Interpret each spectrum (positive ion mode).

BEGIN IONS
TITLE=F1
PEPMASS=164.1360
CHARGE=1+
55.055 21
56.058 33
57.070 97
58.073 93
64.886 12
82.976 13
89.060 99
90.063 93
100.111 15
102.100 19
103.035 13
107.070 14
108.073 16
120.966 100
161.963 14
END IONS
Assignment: Precursor loses C4H8 to 108.073. Observed at 1347 s.

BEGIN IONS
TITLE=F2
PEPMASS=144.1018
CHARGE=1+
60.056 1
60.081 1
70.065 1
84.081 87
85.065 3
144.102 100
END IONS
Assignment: Tentative composition C7H14NO2+. Estimated probability 0.76. Observed at 1347 s.
Peak assignments: 84.081 C5H10N+ (C2H4O2 lost); 144.102 C7H14NO2+ precursor

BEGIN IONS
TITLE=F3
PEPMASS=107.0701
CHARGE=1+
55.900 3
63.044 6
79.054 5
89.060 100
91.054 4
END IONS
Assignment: Likely Diethylene glycol, OCCOCCO (C4H10O3, [M+H]+). Likely class: Organooxygen compounds. Estimated probability 0.71. Observed at 1349 s.
Peak assignments: 63.044 C2H7O2+ (C2H4O lost); 89.060 C4H9O2+ (H2O lost)
Possible structures for C4H10O3 [M+H]+ (probability): Diethylene glycol, OCCOCCO 0.71; something else 0.29

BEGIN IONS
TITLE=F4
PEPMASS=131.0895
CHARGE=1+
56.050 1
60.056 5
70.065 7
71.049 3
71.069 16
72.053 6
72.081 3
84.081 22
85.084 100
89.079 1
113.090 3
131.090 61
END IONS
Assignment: Ion formula C6H12NO2+; adduct and structure open. What was isolated is the M+1 isotope of that ion. Observed at 1350 s.

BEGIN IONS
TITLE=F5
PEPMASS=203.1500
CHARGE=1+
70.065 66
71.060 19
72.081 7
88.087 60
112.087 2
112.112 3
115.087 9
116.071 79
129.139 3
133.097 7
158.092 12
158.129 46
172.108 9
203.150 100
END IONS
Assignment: [M+H]+ of C8H18N4O2; best candidate, uncertain: Symmetric dimethylarginine, CN=C(NC)NCCCC(N)C(=O)O. Likely class: Carboxylic acids and derivatives. Estimated probability 0.53. Observed at 1352 s.
Peak assignments: 70.065 C4H8N+ (C4H11N3O2 lost); 71.060 C3H7N2+ (C5H12N2O2 lost); 72.081 C4H10N+ (C4H9N3O2 lost); 88.087 C3H10N3+ (C5H9NO2 lost); 115.087 C5H11N2O+ (C3H8N2O lost); 116.071 C5H10NO2+ (C3H9N3 lost); 133.097 C5H13N2O2+ (C3H6N2 lost); 158.092 C6H12N3O2+ (C2H7N lost); 158.129 C7H16N3O+ (CH3NO lost); 172.108 C7H14N3O2+ (CH5N lost); 203.150 C8H19N4O2+ precursor
Possible structures for C8H18N4O2 [M+H]+ (probability): Symmetric dimethylarginine, CN=C(NC)NCCCC(N)C(=O)O 0.53; N,N-dimethylarginine, [H]N=C(NCCCC(N)C(=O)O)N(C)C 0.12; something else 0.35

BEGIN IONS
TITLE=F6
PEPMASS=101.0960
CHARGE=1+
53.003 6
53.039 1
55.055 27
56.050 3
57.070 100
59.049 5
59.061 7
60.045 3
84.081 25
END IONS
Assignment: Precursor loses C2H6O to 55.055. Fragments with one fitting formula: 59.061 C2H7N2+, 59.049 C3H7O+, 57.070 C4H9+, 55.055 C4H7+. Observed at 1352 s.

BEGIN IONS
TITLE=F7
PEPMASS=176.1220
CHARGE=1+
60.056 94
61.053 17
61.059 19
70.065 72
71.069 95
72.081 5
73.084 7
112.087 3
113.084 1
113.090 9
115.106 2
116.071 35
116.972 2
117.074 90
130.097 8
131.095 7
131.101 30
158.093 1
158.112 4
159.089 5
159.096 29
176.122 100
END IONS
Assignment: Ion formula C6H15N4O2+; adduct and structure open. What was isolated is the M+1 isotope of that ion. Observed at 1353 s.

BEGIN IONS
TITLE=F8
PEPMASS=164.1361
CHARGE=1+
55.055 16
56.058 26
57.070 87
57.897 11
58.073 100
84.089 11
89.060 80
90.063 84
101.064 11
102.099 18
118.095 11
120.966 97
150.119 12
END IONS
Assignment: Precursor loses C2H6O to 118.095. Observed at 1354 s.

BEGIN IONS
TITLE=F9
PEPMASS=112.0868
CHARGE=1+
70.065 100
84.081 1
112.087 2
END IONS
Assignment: Ion formula C5H10N3+; adduct and structure open. This scan alone may not settle the call. Estimated probability 0.97. Observed at 1355 s.
Peak assignments: 70.065 C4H8N+ (CH2N2 lost); 112.087 C5H10N3+ precursor

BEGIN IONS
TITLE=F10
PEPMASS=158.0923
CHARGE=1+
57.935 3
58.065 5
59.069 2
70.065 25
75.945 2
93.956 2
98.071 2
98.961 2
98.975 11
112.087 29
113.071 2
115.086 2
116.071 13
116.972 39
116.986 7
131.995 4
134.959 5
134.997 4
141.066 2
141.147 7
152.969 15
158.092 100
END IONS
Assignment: Tentative composition C6H12N3O2+. May be an in-source fragment. Observed at 1357 s.

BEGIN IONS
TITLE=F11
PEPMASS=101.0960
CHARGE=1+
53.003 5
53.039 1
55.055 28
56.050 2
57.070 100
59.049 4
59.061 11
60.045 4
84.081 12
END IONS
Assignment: Precursor loses C2H6O to 55.055. Fragments with one fitting formula: 59.061 C2H7N2+, 57.070 C4H9+, 55.055 C4H7+. Observed at 1359 s.

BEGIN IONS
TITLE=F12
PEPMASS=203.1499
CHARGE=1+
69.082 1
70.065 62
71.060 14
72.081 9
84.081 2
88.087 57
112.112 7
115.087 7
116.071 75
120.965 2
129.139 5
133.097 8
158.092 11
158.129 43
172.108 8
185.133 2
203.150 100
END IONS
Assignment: [M+H]+ of C8H18N4O2; best candidate, uncertain: Symmetric dimethylarginine, CN=C(NC)NCCCC(N)C(=O)O. Likely class: Carboxylic acids and derivatives. Estimated probability 0.53. Observed at 1360 s.
Peak assignments: 70.065 C4H8N+ (C4H11N3O2 lost); 71.060 C3H7N2+ (C5H12N2O2 lost); 72.081 C4H10N+ (C4H9N3O2 lost); 88.087 C3H10N3+ (C5H9NO2 lost); 112.112 C7H14N+ (CH5N3O2 lost); 115.087 C5H11N2O+ (C3H8N2O lost); 116.071 C5H10NO2+ (C3H9N3 lost); 129.139 C7H17N2+ (CH2N2O2 lost); 133.097 C5H13N2O2+ (C3H6N2 lost); 158.092 C6H12N3O2+ (C2H7N lost); 158.129 C7H16N3O+ (CH3NO lost); 172.108 C7H14N3O2+ (CH5N lost); 203.150 C8H19N4O2+ precursor
Possible structures for C8H18N4O2 [M+H]+ (probability): Symmetric dimethylarginine, CN=C(NC)NCCCC(N)C(=O)O 0.53; N,N-dimethylarginine, [H]N=C(NCCCC(N)C(=O)O)N(C)C 0.12; something else 0.35

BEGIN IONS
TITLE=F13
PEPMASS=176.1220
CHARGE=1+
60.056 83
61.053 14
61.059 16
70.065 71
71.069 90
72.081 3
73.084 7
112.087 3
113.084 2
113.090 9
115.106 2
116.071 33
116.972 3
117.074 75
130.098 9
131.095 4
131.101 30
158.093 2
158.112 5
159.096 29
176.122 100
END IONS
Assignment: Ion formula C6H15N4O2+; adduct and structure open. What was isolated is the M+1 isotope of that ion. Observed at 1360 s.

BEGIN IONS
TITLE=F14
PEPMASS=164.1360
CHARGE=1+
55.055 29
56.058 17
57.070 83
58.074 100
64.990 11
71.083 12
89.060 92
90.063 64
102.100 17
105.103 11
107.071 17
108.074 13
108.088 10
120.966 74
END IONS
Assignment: Precursor loses C4H8 to 108.074. Observed at 1361 s.

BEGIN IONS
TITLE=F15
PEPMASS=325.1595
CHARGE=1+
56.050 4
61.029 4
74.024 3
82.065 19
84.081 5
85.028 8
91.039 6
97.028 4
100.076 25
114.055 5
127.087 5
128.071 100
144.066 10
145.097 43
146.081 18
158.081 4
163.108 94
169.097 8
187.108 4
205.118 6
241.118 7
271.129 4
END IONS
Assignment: Likely 5-(beta-galactosyloxy)-lysine, NCC(CCC(N)C(=O)O)OC1OC(CO)C(O)C(O)C1O or a close isomer (C12H24N2O8, [M+H]+). Likely class: Fatty Acyls. Estimated probability 0.72. Observed at 1361 s.
Peak assignments: 61.029 C2H5O2+; 82.065 C5H8N+; 84.081 C5H10N+; 85.028 C4H5O2+; 91.039 C3H7O3+; 97.028 C5H5O2+; 100.076 C5H10NO+; 114.055 C5H8NO2+; 127.087 C6H11N2O+ (C6H14O7 lost); 128.071 C6H10NO2+ (C6H15NO6 lost); 144.066 C6H10NO3+ (C6H15NO5 lost); 145.097 C6H13N2O2+ (C6H12O6 lost); 146.081 C6H12NO3+ (C6H13NO5 lost); 163.108 C6H15N2O3+ (C6H10O5 lost); 169.097 C8H13N2O2+ (C4H12O6 lost); 205.118 C8H17N2O4+ (C4H8O4 lost); 241.118 C11H17N2O4+ (CH8O4 lost)
Possible structures for C12H24N2O8 [M+H]+ (probability): 5-(beta-galactosyloxy)-lysine, NCC(CCC(N)C(=O)O)OC1OC(CO)C(O)C(O)C1O 0.72; Galactosylhydroxylysine, NCCCCC(C(=O)O)N(O)C1OC(CO)C(O)C(O)C1O 0.04; something else 0.24

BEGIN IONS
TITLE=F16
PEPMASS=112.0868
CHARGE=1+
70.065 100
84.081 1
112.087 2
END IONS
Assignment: Ion formula C5H10N3+; adduct and structure open. This scan alone may not settle the call. Estimated probability 0.97. Observed at 1362 s.
Peak assignments: 70.065 C4H8N+ (CH2N2 lost); 112.087 C5H10N3+ precursor

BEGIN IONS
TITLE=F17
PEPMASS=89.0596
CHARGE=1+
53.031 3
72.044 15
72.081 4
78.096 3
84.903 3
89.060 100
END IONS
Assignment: Tentative composition C4H9O2+. Observed at 1365 s.

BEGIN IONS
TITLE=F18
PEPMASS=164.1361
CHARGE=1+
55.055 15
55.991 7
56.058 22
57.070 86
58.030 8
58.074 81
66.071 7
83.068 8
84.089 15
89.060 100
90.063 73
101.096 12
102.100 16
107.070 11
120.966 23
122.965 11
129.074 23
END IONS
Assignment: Unknown. Observed at 1368 s.

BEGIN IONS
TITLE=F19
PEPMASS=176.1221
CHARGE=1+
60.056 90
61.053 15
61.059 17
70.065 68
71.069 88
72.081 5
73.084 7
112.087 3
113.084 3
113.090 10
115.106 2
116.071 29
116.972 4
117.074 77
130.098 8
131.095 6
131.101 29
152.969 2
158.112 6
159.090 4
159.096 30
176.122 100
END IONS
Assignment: Ion formula C6H15N4O2+; adduct and structure open. What was isolated is the M+1 isotope of that ion. Observed at 1368 s.

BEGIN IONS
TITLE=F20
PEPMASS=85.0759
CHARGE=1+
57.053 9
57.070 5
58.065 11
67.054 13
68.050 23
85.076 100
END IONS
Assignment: Precursor loses NH3 to 68.050, HCN to 58.065. Fragments with one fitting formula: 68.050 C4H6N+, 58.065 C3H8N+, 57.070 C4H9+. Observed at 1369 s.

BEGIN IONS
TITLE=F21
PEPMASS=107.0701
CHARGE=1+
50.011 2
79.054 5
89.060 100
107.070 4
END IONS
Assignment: C4H11O3+; most likely C4H10O3 as [M+H]+. No structure assigned. Estimated probability 0.73. Observed at 1370 s.
Peak assignments: 89.060 C4H9O2+ (H2O lost); 107.070 C4H11O3+ precursor
Possible structures for C4H10O3 [M+H]+ (probability): Diethylene glycol, OCCOCCO 0.30; 1,2,4-Butanetriol, OCCC(O)CO 0.21; 3-methoxypropane-1,2-diol, COCC(O)CO 0.10; 1-Deoxy-threitol, CC(O)C(O)CO 0.07; something else 0.32

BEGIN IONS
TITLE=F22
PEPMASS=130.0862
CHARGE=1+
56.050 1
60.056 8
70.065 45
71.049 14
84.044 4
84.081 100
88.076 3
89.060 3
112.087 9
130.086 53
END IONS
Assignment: [M+H]+ of C6H11NO2; best candidate, uncertain: Pipecolic acid, O=C(O)C1CCCCN1. Likely class: Carboxylic acids and derivatives. Estimated probability 0.59. Observed at 1371 s.
Peak assignments: 70.065 C4H8N+ (C2H4O2 lost); 71.049 C4H7O+ (C2H5NO lost); 84.044 C4H6NO+ (C2H6O lost); 84.081 C5H10N+ (CH2O2 lost); 130.086 C6H12NO2+ precursor
Possible structures for C6H11NO2 [M+H]+ (probability): Pipecolic acid, O=C(O)C1CCCCN1 0.59; something else 0.41

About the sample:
Organism or sample type: Mus musculus
Mass spectrometer: Thermo Exactive Plus Orbitrap
Treatment: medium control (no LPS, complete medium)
Material: bone marrow-derived macrophages
Time: 9 h
Method: HILIC, positive mode
Genotype: wild type
Run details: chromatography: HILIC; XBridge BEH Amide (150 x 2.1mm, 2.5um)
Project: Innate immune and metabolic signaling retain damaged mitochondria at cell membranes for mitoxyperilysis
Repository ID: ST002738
